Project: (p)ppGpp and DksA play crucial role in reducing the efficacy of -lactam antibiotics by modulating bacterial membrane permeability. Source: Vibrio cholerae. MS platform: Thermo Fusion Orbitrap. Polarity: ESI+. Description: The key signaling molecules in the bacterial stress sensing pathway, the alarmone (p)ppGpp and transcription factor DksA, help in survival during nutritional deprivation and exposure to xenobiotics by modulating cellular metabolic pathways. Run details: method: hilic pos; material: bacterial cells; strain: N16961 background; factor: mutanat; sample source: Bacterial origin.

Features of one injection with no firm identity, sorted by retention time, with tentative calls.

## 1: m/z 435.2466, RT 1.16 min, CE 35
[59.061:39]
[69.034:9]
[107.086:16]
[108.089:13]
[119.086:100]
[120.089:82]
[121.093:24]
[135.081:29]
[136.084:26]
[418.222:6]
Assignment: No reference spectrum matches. Formula: undetermined.

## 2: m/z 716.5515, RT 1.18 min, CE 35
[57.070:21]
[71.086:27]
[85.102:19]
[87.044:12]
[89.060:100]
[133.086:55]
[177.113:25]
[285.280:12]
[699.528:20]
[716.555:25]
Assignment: Main product ions: 177.113 C8H17O4+, 133.086 C6H13O3+, 89.060 C4H9O2+, 71.086 C5H11+. [M+NH4]+ of C36H74O12; a weak lead is CCCCCCCCCCCCCCOCCOCCOCCOCCOCCOCCOCCOCCOCCOCCOCCO or something close to it. Estimated probability 0.55.
Candidates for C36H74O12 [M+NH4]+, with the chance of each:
- CCCCCCCCCCCCCCOCCOCCOCCOCCOCCOCCOCCOCCOCCOCCOCCO: 0.55
- not listed: 0.45

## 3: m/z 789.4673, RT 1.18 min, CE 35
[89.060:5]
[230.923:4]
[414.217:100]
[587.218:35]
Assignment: Tentative composition C42H66KN6O6+. Another ion of the same compound would help confirm this. Estimated probability 0.74.

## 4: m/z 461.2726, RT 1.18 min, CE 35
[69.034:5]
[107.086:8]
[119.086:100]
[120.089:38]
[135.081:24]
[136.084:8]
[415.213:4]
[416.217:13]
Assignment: Tentative composition C19H37N6O7+. The call may need more than this one scan. Estimated probability 0.67.
Candidates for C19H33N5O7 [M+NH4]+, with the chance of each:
- CC(=O)NC(C)C(=O)NC(C)C(=O)NC(C)C(=O)NC(C(=O)NC(C)C(=O)O)C(C)C (in silico): 0.10
- not listed: 0.90

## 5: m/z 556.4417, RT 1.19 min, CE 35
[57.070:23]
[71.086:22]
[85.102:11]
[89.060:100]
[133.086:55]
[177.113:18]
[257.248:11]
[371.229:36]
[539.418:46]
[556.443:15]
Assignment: [M+NH4]+ of C28H58O9; a weak lead is Octaethylene glycol monododecyl ether, CCCCCCCCCCCCOCCOCCOCCOCCOCCOCCOCCOCCO or something close to it. Estimated probability 0.64.
Candidates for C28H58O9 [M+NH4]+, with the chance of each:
- Octaethylene glycol monododecyl ether, CCCCCCCCCCCCOCCOCCOCCOCCOCCOCCOCCOCCO: 0.64
- CC(C)CC(C)CC(CC(C)C)OCCOCCOCCOCCOCCOCCOCCOCCO: 0.03
- not listed: 0.33

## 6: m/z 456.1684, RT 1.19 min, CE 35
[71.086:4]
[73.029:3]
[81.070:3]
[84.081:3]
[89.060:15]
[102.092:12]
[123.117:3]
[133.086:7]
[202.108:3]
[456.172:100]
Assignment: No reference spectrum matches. Formula: undetermined.

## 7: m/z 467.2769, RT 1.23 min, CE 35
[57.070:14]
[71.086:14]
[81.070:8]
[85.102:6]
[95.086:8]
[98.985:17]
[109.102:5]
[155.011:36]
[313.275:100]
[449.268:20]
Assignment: Tentative composition C22H44O8P+. Estimated probability 0.68.

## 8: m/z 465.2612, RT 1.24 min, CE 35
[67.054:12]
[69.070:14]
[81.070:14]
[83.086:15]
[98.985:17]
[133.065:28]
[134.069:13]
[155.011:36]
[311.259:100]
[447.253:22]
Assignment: Likely the lipid LPG 16:1 (C22H43O9P, [M+H-H2O]+). Another ion of the same compound would help confirm this. Estimated probability 0.85.
